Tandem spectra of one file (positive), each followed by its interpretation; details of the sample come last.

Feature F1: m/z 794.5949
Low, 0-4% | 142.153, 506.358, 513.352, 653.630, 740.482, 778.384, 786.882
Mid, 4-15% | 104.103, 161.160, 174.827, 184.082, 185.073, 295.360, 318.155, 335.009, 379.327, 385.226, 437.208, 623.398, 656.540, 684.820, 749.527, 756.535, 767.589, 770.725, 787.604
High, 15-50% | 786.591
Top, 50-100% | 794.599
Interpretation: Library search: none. No formula scored well. Losses from the precursor: HCN to 767.589. Elutes at 19.4 min.

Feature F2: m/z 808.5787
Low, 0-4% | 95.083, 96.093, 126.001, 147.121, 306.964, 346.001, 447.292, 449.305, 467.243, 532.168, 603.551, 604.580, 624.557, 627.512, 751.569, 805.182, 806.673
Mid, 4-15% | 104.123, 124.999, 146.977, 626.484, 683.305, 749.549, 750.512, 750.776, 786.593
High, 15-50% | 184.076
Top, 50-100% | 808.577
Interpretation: Ion formula C44H84NNaO8P+; adduct and structure open. This ion alone may not settle the call. Elutes at 19.5 min.

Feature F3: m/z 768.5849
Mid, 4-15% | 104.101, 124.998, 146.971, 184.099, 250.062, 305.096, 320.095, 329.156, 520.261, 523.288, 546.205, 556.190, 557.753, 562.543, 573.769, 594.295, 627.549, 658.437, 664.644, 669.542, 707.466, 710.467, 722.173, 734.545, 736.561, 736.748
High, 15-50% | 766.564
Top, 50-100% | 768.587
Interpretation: Tentative composition C44H83NO7P+. This scan alone may not settle the call. Elutes at 19.6 min.

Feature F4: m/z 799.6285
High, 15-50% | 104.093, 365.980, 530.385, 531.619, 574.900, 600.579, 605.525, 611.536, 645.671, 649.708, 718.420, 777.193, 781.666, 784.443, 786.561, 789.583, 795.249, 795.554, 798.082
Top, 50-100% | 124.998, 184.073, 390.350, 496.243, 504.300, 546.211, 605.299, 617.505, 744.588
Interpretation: Tentative composition C45H88N2O7P+. Elutes at 19.9 min.

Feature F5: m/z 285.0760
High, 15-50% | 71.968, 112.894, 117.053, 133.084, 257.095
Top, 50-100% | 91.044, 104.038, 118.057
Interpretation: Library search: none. No formula scored well. By mass alone: 117.053 C5H9O3+. Elutes at 20.1 min.

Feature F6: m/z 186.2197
Mid, 4-15% | 117.123, 130.048, 154.191
High, 15-50% | 110.064, 143.959
Top, 50-100% | 130.157 [C8H20N+ (C4H8 lost)]
Interpretation: Tentative composition C12H28N+. Estimated probability 0.75. Elutes at 20.2 min.

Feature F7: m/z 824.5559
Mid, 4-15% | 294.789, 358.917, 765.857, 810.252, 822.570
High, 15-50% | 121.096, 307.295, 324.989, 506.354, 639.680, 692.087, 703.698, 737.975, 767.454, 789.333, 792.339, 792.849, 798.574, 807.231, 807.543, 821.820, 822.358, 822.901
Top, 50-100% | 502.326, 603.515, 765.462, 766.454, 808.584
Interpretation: Tentative composition C44H84KNO8P+. This ion alone may not settle the call. Some main peaks are unassigned, so the spectrum may be mixed. Elutes at 20.8 min.

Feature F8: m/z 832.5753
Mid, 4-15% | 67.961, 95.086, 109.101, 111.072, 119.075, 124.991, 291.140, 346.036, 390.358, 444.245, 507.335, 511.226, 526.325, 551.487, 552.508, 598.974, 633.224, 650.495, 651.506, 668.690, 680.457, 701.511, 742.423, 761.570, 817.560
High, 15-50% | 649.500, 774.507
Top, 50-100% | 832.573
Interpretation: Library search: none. No formula scored well. By mass alone: 109.101 C8H13+, 95.086 C7H11+. Elutes at 20.8 min.

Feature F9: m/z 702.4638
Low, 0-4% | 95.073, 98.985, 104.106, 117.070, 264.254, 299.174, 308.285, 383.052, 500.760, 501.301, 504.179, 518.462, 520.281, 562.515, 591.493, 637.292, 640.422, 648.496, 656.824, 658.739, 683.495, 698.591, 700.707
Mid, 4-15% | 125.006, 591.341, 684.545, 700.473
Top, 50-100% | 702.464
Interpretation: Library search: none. No formula scored well. By mass alone: 117.070 C9H9+, 104.106 C5H14NO+. Often a marker: 104.106 (choline); isomers are possible. Elutes at 21.0 min.

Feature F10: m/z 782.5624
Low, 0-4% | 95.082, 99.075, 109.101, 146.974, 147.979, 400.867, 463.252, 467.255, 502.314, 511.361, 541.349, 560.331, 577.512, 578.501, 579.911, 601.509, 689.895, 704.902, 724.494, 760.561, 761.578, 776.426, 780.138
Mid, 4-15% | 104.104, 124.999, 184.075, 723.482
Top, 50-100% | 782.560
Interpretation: Tentative composition C42H82NNaO8P+. Elutes at 21.2 min.

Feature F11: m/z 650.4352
Low, 0-4% | 86.096 [C5H12N+], 98.975, 104.104, 184.081 [C5H14NO6+], 283.288, 309.286, 342.306, 351.168, 407.297, 477.775, 478.375, 496.518, 556.262, 599.328, 601.011, 604.127, 617.479, 626.974, 630.390, 630.635, 634.863, 643.334, 646.610, 647.074, 647.500, 648.489
Mid, 4-15% | 124.996
Top, 50-100% | 650.431 [C33H65NO9P+ (precursor)]
Interpretation: Tentatively the lipid PC 25:1;O (C33H64NO9P, [M+H]+). Estimated probability 0.58. Elutes at 21.3 min.

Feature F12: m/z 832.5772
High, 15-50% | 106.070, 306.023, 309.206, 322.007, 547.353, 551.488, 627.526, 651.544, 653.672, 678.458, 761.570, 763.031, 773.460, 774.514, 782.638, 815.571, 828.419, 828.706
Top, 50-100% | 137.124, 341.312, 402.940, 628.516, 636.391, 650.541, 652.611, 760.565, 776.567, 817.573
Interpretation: Tentative composition C48H83NO8P+. This scan alone may not settle the call. Elutes at 21.4 min.

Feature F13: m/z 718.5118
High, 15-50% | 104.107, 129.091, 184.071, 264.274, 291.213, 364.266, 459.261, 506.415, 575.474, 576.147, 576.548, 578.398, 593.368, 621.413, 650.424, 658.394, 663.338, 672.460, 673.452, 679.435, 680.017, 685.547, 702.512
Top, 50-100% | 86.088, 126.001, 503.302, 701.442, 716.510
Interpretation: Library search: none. No formula scored well. Losses from the precursor: C2H7N to 673.452. By mass alone: 104.107 C5H14NO+. Often a marker: 104.107 (choline); isomers are possible. Elutes at 21.5 min.

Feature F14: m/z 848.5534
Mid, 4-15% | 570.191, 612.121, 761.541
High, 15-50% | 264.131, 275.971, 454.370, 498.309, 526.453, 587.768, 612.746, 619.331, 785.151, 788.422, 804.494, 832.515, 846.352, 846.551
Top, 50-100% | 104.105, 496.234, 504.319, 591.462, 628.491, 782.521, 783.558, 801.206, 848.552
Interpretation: Ion formula C46H84KNO8P+; adduct and structure open. This ion alone may not settle the call. Elutes at 21.6 min.

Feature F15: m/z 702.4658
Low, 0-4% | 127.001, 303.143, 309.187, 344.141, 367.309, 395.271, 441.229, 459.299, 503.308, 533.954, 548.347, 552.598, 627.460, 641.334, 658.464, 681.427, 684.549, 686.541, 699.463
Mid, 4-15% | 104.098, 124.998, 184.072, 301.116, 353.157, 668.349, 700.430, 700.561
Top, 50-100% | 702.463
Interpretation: Tentatively the lipid PS 31:1 (C37H70NO10P, [M+H-H2O]+). Elutes at 21.6 min.

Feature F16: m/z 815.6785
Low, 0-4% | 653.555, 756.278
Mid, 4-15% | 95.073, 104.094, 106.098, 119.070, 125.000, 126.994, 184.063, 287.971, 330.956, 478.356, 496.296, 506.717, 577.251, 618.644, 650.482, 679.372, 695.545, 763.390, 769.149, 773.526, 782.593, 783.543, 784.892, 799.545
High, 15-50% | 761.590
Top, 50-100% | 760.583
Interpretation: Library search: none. No formula scored well. By mass alone: 119.070 C5H11O3+, 106.098 C3H12N3O+. Elutes at 22.0 min.

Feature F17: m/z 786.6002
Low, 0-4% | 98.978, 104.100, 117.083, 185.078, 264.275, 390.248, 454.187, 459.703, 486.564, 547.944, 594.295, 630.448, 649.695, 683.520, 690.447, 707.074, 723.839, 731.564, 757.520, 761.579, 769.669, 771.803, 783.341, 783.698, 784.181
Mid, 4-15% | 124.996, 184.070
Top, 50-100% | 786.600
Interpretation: Ion formula C44H85NO8P+; adduct and structure open. Elutes at 22.3 min.

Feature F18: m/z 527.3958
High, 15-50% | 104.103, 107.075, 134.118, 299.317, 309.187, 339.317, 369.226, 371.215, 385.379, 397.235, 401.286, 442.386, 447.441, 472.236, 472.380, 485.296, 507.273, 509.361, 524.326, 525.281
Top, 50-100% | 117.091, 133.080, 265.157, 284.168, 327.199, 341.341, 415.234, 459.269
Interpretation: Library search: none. No formula scored well. Losses from the precursor: SO3 to 447.441. By mass alone: 134.118 C6H16NO2+. Elutes at 22.7 min.

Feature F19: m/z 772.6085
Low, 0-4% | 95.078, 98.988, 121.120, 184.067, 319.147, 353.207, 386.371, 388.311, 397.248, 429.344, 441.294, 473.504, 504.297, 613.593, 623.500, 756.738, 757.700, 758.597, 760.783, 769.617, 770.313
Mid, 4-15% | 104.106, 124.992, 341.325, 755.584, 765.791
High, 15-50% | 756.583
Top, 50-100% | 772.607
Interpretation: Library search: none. No formula scored well. Losses from the precursor: NH3 to 755.584. By mass alone: 104.106 C5H14NO+. Often a marker: 104.106 (choline); isomers are possible. Elutes at 23.0 min.

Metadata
Organism or sample type: Homo sapiens
Acquired on: micrOTOF-Q II
Method: reverse phase C18, ESI positive, micrOTOF-Q II
Clinical group: COVID-19 (SARS-CoV-2), hospitalized
Material: blood
Extract: acetonitrile-methanol (1:1)
Dataset: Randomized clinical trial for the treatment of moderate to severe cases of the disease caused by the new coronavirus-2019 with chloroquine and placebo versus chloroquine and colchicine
